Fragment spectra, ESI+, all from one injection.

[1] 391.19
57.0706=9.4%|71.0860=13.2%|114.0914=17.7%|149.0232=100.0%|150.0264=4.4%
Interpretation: Low-mass fragments fit 114.0914 C6H12NO+, 71.0860 C5H11+. Eluted at 2.8 min.

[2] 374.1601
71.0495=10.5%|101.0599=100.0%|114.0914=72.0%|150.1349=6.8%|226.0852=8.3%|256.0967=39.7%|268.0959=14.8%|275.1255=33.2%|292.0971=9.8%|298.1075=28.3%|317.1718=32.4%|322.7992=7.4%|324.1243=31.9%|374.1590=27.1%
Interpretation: Low-mass fragments fit 114.0914 C6H12NO+, 101.0599 C5H9O2+, 71.0495 C4H7O+. Eluted at 2.9 min.

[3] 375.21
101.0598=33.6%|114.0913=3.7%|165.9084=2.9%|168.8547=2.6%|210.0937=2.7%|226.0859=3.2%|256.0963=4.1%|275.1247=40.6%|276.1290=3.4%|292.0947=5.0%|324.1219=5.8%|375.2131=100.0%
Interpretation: Low-mass fragments fit 114.0913 C6H12NO+, 101.0598 C5H9O2+. Eluted at 2.9 min.

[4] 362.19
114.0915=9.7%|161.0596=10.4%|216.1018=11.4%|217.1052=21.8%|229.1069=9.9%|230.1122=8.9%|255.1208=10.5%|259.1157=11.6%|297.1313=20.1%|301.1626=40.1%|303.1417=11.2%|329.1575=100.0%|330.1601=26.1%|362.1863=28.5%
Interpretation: Low-mass fragments fit 114.0915 C6H12NO+. Eluted at 2.2 min.

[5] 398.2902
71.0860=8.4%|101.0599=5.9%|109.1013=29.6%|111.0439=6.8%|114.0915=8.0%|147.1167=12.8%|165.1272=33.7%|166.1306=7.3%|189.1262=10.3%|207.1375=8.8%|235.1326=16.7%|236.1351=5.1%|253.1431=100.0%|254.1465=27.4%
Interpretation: Low-mass fragments fit 114.0915 C6H12NO+, 111.0439 C6H7O2+, 109.1013 C8H13+, 101.0599 C5H9O2+, 71.0860 C5H11+. Eluted at 2.8 min.

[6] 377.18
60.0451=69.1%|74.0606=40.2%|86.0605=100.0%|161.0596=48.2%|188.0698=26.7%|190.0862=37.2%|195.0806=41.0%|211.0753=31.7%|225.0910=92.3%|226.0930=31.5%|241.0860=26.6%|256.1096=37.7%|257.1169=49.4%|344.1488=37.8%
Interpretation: Tentative composition C20H26NO6+. What was isolated is the M+1 isotope of that ion. Eluted at 2.2 min.

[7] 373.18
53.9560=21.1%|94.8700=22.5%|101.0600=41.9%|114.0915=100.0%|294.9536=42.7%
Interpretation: Low-mass fragments fit 114.0915 C6H12NO+, 101.0600 C5H9O2+. Eluted at 2.8 min.

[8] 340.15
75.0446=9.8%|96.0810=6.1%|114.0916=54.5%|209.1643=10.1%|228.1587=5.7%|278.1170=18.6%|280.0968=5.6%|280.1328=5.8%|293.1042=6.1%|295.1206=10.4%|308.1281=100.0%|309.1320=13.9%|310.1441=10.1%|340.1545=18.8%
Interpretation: Low-mass fragments fit 114.0916 C6H12NO+, 96.0810 C6H10N+, 75.0446 C3H7O2+. Eluted at 2.2 min.

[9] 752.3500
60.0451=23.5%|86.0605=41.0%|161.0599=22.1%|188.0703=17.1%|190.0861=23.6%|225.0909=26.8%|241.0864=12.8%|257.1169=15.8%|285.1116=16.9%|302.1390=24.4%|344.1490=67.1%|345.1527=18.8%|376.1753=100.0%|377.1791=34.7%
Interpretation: Low-mass fragments fit 86.0605 C4H8NO+, 60.0451 C2H6NO+. Eluted at 2.2 min.

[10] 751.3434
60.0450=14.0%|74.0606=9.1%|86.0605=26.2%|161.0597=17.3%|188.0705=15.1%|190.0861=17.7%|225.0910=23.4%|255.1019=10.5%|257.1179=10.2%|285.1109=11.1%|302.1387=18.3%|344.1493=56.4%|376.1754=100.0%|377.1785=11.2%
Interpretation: Possibly a dimer of the ion at 376.1754. Low-mass fragments fit 86.0605 C4H8NO+, 74.0606 C3H8NO+, 60.0450 C2H6NO+. Eluted at 2.2 min.

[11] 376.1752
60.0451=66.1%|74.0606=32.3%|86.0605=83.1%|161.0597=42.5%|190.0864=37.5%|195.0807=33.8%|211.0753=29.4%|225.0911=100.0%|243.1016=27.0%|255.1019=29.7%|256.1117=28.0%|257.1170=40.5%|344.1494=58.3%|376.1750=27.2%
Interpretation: Low-mass fragments fit 86.0605 C4H8NO+, 74.0606 C3H8NO+. Eluted at 2.1 min.

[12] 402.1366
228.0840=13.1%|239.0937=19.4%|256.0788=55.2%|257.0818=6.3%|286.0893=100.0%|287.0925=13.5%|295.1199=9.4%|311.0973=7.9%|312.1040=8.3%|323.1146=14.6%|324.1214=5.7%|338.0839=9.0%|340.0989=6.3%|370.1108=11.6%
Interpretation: No annotation. Eluted at 2.5 min.

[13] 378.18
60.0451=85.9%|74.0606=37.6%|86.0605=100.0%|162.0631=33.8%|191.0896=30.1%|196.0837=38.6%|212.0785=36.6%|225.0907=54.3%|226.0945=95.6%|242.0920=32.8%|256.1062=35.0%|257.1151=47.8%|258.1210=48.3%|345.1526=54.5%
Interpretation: Low-mass fragments fit 86.0605 C4H8NO+, 74.0606 C3H8NO+, 60.0451 C2H6NO+. Eluted at 2.2 min.

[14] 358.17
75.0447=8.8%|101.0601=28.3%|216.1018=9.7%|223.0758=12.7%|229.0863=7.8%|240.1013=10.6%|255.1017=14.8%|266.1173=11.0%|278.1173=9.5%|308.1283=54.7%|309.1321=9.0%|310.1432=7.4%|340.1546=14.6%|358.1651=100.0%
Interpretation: Low-mass fragments fit 101.0601 C5H9O2+, 75.0447 C3H7O2+. Eluted at 2.1 min.

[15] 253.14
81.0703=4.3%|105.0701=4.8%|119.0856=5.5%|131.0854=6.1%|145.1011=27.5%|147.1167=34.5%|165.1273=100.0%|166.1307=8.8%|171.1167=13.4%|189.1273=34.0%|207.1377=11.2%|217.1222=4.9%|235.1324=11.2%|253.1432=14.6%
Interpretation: Unassigned. Eluted at 2.7 min.

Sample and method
Organism: Euphorbiaceae
Mass spectrometer: Q-Exactive Plus
Study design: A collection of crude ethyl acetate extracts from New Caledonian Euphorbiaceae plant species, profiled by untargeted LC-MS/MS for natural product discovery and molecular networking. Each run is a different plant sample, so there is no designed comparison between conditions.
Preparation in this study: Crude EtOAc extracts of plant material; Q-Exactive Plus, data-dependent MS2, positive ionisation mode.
Extract: ethyl acetate
Method: Q-Exactive Plus, ddMS2, positive mode
Setting: New Caledonia
Material: plant crude extract
Data set: New Caledonian Euphorbiaceae part1
Keywords: euphorbiaceae, new-caledonia
Accession: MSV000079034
